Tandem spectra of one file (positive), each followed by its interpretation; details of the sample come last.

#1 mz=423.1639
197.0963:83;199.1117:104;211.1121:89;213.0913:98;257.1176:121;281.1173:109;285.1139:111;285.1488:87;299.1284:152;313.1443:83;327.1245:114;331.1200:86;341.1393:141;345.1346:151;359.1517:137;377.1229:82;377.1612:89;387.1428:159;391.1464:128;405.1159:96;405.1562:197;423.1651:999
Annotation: Ion formula probably C21H27O9+. Confidence 0.60. Eluted at 4.9 min.
Annotated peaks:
197.0963: C14H13O+
199.1117: C14H15O+
211.1121: C15H15O+
213.0913: C14H13O2+
257.1176: C16H17O3+ (loss of C5H10O6)
281.1173: C18H17O3+ (loss of C3H10O6)
285.1488: C18H21O3+ (loss of C3H6O6)
299.1284: C18H19O4+ (loss of C3H8O5)
313.1443: C19H21O4+ (loss of C2H6O5)
341.1393: C20H21O5+ (loss of CH6O4)
377.1229: C19H21O8+ (loss of C2H6O)
387.1428: C21H23O7+ (loss of 2 H2O)
423.1651: C21H27O9+ (precursor)

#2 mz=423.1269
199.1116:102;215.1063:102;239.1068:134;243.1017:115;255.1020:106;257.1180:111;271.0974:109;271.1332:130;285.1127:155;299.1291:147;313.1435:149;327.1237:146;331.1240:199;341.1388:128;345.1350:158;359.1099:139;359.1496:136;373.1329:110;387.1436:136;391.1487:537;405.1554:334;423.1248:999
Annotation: Mass differences fit CH2O2 + H2O to 359.1099. Eluted at 4.8 min.

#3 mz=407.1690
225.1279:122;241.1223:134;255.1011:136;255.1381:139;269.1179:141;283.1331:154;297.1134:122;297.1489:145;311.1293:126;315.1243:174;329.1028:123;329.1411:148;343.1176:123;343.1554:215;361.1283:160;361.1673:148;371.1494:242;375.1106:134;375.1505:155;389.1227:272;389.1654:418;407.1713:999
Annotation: Likely formula C21H26O8 ([M+H]+, ion C21H27O8+). Eluted at 4.7 min.

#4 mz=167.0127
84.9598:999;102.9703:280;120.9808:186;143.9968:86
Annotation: Reads as inorganic or metal-containing ion. Confidence 0.80. Eluted at 4.6 min.

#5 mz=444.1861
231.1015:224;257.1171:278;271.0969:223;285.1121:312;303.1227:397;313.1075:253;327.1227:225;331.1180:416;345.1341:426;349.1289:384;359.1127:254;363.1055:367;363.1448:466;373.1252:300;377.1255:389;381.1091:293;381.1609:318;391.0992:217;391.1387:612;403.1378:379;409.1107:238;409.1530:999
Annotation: Likely formula C20H26O10 ([M+NH4]+, ion C20H30NO10+). Confidence 0.94. Eluted at 4.6 min.
Annotated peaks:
231.1015: C14H15O3+
285.1121: C17H17O4+ (loss of C3H13NO6)
303.1227: C17H19O5+ (loss of C3H11NO5)
313.1075: C18H17O5+ (loss of C2H13NO5)
327.1227: C19H19O5+ (loss of CH11NO5)
331.1180: C18H19O6+ (loss of C2H11NO4)
345.1341: C19H21O6+ (loss of CH9NO4)
349.1289: C18H21O7+ (loss of C2H9NO3)
359.1127: C19H19O7+ (loss of CH11NO3)
363.1448: C19H23O7+ (loss of CH7NO3)
391.1387: C20H23O8+ (loss of 2 H2O + NH3)

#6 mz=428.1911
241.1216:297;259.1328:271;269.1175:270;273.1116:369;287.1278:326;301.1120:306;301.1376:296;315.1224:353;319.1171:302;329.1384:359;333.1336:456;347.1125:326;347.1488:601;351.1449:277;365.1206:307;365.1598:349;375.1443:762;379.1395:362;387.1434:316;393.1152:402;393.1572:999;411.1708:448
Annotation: Composition C20H30NO9+; not identified further. Confidence 1.00. Eluted at 5.0 min.
Annotated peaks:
259.1328: C16H19O3+ (loss of C4H11NO6)
269.1175: C17H17O3+ (loss of C3H13NO6)
287.1278: C17H19O4+ (loss of C3H11NO5)
315.1224: C18H19O5+ (loss of C2H11NO4)
319.1171: C17H19O6+ (loss of C3H11NO3)
329.1384: C19H21O5+ (loss of CH9NO4)
333.1336: C18H21O6+ (loss of C2H9NO3)
347.1125: C18H19O7+ (loss of C2H11NO2)
347.1488: C19H23O6+ (loss of CH7NO3)
351.1449: C18H23O7+ (loss of C2H7NO2)
365.1598: C19H25O7+ (loss of CH5NO2)
375.1443: C20H23O7+ (loss of 2 H2O + NH3)
379.1395: C19H23O8+ (loss of CH7NO)

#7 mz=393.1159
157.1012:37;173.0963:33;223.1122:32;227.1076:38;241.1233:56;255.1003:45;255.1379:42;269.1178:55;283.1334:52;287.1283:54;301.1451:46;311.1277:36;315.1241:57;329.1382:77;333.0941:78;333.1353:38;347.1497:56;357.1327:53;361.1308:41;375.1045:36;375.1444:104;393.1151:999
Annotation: Mass differences fit H2O to 375.1045, C2H4O2 to 333.0941. Fragments with one fitting formula: 157.1012 C12H13+. Eluted at 5.1 min.

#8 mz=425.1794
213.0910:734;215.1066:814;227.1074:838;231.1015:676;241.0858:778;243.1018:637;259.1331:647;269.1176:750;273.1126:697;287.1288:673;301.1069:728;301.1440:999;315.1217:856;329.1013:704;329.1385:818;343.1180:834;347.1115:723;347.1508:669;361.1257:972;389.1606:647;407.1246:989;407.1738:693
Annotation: Ion formula probably C21H29O9+. A better scan would help confirm this. Confidence 0.78. Eluted at 5.1 min.
Annotated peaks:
213.0910: C14H13O2+
215.1066: C14H15O2+
227.1074: C15H15O2+ (loss of C6H14O7)
231.1015: C14H15O3+ (loss of C7H14O6)
243.1018: C15H15O3+ (loss of C6H14O6)
259.1331: C16H19O3+ (loss of C5H10O6)
273.1126: C16H17O4+ (loss of C5H12O5)
287.1288: C17H19O4+ (loss of C4H10O5)
301.1440: C18H21O4+ (loss of C3H8O5)
315.1217: C18H19O5+ (loss of C3H10O4)
329.1013: C18H17O6+ (loss of C3H12O3)
329.1385: C19H21O5+ (loss of C2H8O4)
343.1180: C19H19O6+ (loss of C2H10O3)
347.1115: C18H19O7+ (loss of C3H10O2)
389.1606: C21H25O7+ (loss of 2 H2O)

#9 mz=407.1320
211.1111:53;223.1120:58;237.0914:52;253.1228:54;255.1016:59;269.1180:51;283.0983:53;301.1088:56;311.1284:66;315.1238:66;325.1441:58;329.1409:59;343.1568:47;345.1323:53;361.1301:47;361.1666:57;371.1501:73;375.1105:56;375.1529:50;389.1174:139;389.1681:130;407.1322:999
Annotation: Reads as metal adduct ion. Confidence 0.55. Eluted at 4.6 min.

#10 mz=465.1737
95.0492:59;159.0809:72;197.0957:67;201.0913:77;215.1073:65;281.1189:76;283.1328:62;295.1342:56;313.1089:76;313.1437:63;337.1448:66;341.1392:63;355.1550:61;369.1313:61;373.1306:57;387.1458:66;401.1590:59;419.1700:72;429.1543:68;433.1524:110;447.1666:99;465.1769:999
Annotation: Ion formula probably C23H29O10+. A better scan would help confirm this. Confidence 0.51. Eluted at 5.0 min.
Annotated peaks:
95.0492: C6H7O+
159.0809: C11H11O+
197.0957: C14H13O+
201.0913: C13H13O2+
215.1073: C14H15O2+
283.1328: C18H19O3+ (loss of C5H10O7)
313.1437: C19H21O4+ (loss of C4H8O6)
341.1392: C20H21O5+ (loss of C3H8O5)
355.1550: C21H23O5+ (loss of C2H6O5)
401.1590: C22H25O7+ (loss of CH2O2 + H2O)
419.1700: C22H27O8+ (loss of CH2O2)
429.1543: C23H25O8+ (loss of 2 H2O)
465.1769: C23H29O10+ (precursor)

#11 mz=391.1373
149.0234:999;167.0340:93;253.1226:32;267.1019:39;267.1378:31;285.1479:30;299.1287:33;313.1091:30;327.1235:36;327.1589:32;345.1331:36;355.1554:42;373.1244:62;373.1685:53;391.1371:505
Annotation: Ion formula probably C20H23O8+. May be an in-source fragment. Confidence 0.58. Eluted at 5.1 min.
Annotated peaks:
149.0234: C8H5O3+
167.0340: C8H7O4+
391.1371: C20H23O8+ (precursor)

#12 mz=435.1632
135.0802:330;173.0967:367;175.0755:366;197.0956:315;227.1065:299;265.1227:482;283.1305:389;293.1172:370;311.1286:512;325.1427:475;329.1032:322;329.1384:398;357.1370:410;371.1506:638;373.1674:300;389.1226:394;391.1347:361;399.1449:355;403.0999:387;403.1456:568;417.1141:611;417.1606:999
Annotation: Ion formula probably C22H27O9+. A better scan would help confirm this. Confidence 0.58. Eluted at 4.5 min.
Annotated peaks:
135.0802: C9H11O+
173.0967: C12H13O+
175.0755: C11H11O2+
197.0956: C14H13O+
227.1065: C15H15O2+
265.1227: C18H17O2+ (loss of C4H10O7)
293.1172: C19H17O3+ (loss of C3H10O6)
311.1286: C19H19O4+ (loss of C3H8O5)
325.1427: C20H21O4+ (loss of C2H6O5)
329.1384: C19H21O5+ (loss of C3H6O4)
389.1226: C20H21O8+ (loss of C2H6O)
399.1449: C22H23O7+ (loss of 2 H2O)

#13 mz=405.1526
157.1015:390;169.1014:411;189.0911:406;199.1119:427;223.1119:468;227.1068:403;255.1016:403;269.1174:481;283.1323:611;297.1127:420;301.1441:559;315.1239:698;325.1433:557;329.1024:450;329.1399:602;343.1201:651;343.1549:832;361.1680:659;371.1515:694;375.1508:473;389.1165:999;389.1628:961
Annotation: Ion formula probably C21H25O8+. A better scan would help confirm this. Confidence 0.63. Eluted at 5.1 min.
Annotated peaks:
157.1015: C12H13+
169.1014: C13H13+
189.0911: C12H13O2+
199.1119: C14H15O+
223.1119: C16H15O+ (loss of C5H10O7)
227.1068: C15H15O2+ (loss of C6H10O6)
255.1016: C16H15O3+ (loss of C5H10O5)
269.1174: C17H17O3+ (loss of C4H8O5)
283.1323: C18H19O3+ (loss of C3H6O5)
297.1127: C18H17O4+ (loss of C3H8O4)
301.1441: C18H21O4+ (loss of C3H4O4)
325.1433: C20H21O4+ (loss of CH4O4)
329.1024: C18H17O6+ (loss of C3H8O2)
343.1549: C20H23O5+ (loss of CH2O3)

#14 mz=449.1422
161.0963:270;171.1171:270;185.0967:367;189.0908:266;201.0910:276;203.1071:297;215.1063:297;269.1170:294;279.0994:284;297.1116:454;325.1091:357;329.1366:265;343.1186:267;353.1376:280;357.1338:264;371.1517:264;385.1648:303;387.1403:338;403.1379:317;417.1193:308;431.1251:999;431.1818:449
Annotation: Mass differences fit CH2O2 to 403.1379. Fragments with one fitting formula: 171.1171 C13H15+. Eluted at 4.8 min.

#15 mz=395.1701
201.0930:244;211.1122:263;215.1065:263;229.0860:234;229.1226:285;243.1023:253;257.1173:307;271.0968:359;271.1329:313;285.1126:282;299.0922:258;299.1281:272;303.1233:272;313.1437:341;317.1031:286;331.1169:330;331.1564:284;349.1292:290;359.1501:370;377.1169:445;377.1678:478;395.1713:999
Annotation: Ion formula probably C20H27O8+. Confidence 0.58. Eluted at 4.6 min.
Annotated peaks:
211.1122: C15H15O+ (loss of C5H12O7)
215.1065: C14H15O2+ (loss of C6H12O6)
229.0860: C14H13O3+ (loss of C6H14O5)
229.1226: C15H17O2+ (loss of C5H10O6)
243.1023: C15H15O3+ (loss of C5H12O5)
257.1173: C16H17O3+ (loss of C4H10O5)
271.1329: C17H19O3+ (loss of C3H8O5)
285.1126: C17H17O4+ (loss of C3H10O4)
299.0922: C17H15O5+ (loss of C3H12O3)
299.1281: C18H19O4+ (loss of C2H8O4)
303.1233: C17H19O5+ (loss of C3H8O3)
313.1437: C19H21O4+ (loss of CH6O4)
331.1169: C18H19O6+ (loss of C2H8O2)
349.1292: C18H21O7+ (loss of C2H6O)
359.1501: C20H23O6+ (loss of 2 H2O)
395.1713: C20H27O8+ (precursor)

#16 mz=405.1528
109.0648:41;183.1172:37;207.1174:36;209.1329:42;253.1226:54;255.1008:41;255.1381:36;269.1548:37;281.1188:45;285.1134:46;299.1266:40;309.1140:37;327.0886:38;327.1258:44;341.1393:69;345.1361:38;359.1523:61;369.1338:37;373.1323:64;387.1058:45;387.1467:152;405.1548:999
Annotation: Fragments with one fitting formula: 109.0648 C7H9O+. Eluted at 4.5 min.

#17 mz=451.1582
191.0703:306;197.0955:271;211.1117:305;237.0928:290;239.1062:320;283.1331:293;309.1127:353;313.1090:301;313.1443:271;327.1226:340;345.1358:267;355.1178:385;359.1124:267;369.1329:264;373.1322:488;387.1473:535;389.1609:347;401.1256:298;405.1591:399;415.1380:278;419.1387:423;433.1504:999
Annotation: Mass differences fit 2 H2O to 415.1380. Eluted at 4.6 min.

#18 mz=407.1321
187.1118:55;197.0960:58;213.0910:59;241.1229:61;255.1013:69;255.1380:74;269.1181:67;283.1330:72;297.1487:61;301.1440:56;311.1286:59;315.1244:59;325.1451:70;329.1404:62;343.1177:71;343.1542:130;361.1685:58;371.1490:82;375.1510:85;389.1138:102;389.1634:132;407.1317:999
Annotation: Ion formula probably C20H23O9+. May be an in-source fragment. Confidence 0.83. Eluted at 4.9 min.
Annotated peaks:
187.1118: C13H15O+
197.0960: C14H13O+
213.0910: C14H13O2+ (loss of C6H10O7)
241.1229: C16H17O2+ (loss of C4H6O7)
255.1013: C16H15O3+ (loss of C4H8O6)
255.1380: C17H19O2+ (loss of C3H4O7)
269.1181: C17H17O3+ (loss of C3H6O6)
283.1330: C18H19O3+ (loss of C2H4O6)
301.1440: C18H21O4+ (loss of C2H2O5)
311.1286: C19H19O4+ (loss of CH4O5)
343.1177: C19H19O6+ (loss of CH2O2 + H2O)
407.1317: C20H23O9+ (precursor)

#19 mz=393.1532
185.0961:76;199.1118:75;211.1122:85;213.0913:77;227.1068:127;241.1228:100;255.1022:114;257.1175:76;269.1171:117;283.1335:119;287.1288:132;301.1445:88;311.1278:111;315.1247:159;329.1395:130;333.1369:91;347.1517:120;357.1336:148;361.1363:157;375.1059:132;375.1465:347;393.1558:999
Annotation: Likely formula C20H24O8 ([M+H]+, ion C20H25O8+). Confidence 0.80. Eluted at 4.6 min.
Annotated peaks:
185.0961: C13H13O+
199.1118: C14H15O+ (loss of C6H10O7)
211.1122: C15H15O+ (loss of C5H10O7)
213.0913: C14H13O2+ (loss of C6H12O6)
227.1068: C15H15O2+ (loss of C5H10O6)
241.1228: C16H17O2+ (loss of C4H8O6)
255.1022: C16H15O3+ (loss of C4H10O5)
257.1175: C16H17O3+ (loss of C4H8O5)
269.1171: C17H17O3+ (loss of C3H8O5)
283.1335: C18H19O3+ (loss of C2H6O5)
287.1288: C17H19O4+ (loss of C3H6O4)
311.1278: C19H19O4+ (loss of CH6O4)
329.1395: C19H21O5+ (loss of CH2O2 + H2O)
357.1336: C20H21O6+ (loss of 2 H2O)
393.1558: C20H25O8+ (precursor)

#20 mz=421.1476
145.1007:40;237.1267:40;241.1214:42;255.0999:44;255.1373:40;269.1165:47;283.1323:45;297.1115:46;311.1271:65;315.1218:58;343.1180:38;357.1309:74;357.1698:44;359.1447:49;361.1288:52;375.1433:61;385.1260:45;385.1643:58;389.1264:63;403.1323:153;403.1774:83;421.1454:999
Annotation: Mass differences fit 2 H2O to 385.1260, CH2O2 to 375.1433, CH2O2 + H2O to 357.1309. Fragments with one fitting formula: 145.1007 C11H13+. Eluted at 5.1 min.

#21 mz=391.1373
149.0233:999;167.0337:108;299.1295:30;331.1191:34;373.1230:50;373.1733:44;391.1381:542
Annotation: Ranked ion formulas (unconfirmed): C20H23O8+ (67% of fragment height). If right, neutral C20H22O8, [M+H]+. Under C20H23O8+: peaks explained: 167.0337 C8H7O4+, 149.0233 C8H5O3+. Eluted at 4.6 min.

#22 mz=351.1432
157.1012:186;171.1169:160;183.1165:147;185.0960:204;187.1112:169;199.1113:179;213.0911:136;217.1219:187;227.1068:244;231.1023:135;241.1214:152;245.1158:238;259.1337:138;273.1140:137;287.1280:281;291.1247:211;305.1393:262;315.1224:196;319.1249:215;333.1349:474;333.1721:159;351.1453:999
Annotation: Likely formula C18H22O7 ([M+H]+, ion C18H23O7+). Confidence 0.91. Eluted at 4.7 min.
Structure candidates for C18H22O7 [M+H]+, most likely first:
CC1C(=O)OC2CC34C5CC(C(C)(C)C)C3C(=O)OC4(C(=O)O5)C21O 0.06
CC(O)C1OC(=O)C=C2C3(C)CC(O)CC4(C)C(=O)OC(C43)C3OC213 (in silico) 0.05
CC(O)C1OC(=O)C=C2C3(C)C(O)CCC4(C)C(=O)OC(C43)C3OC213 0.05
CCc1oc(=O)cc2c1CC1OC(=O)C3(C)C(O)C(O)C(O)C2(C)C13 0.04
none of these 0.80
Annotated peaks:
157.1012: C12H13+ (loss of C6H10O7)
171.1169: C13H15+ (loss of C5H8O7)
183.1165: C14H15+ (loss of C4H8O7)
185.0960: C13H13O+ (loss of C5H10O6)
187.1112: C13H15O+ (loss of C5H8O6)
199.1113: C14H15O+ (loss of C4H8O6)
213.0911: C14H13O2+ (loss of C4H10O5)
217.1219: C14H17O2+ (loss of C4H6O5)
227.1068: C15H15O2+ (loss of C3H8O5)
231.1023: C14H15O3+ (loss of C4H8O4)
241.1214: C16H17O2+ (loss of C2H6O5)
259.1337: C16H19O3+ (loss of C2H4O4)
287.1280: C17H19O4+ (loss of CH2O2 + H2O)
305.1393: C17H21O5+ (loss of CH2O2)
315.1224: C18H19O5+ (loss of 2 H2O)
351.1453: C18H23O7+ (precursor)

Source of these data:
Source given for the study: environmental samples
Mass spectrometer: Q Exactive
Preparation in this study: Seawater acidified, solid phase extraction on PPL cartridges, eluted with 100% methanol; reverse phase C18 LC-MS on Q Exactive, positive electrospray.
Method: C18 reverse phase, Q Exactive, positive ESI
Extract: solid phase extraction (PPL), methanol
Material: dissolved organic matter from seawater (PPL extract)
Setting: Station M
Dataset: Lab ETNP 2017 and 2018
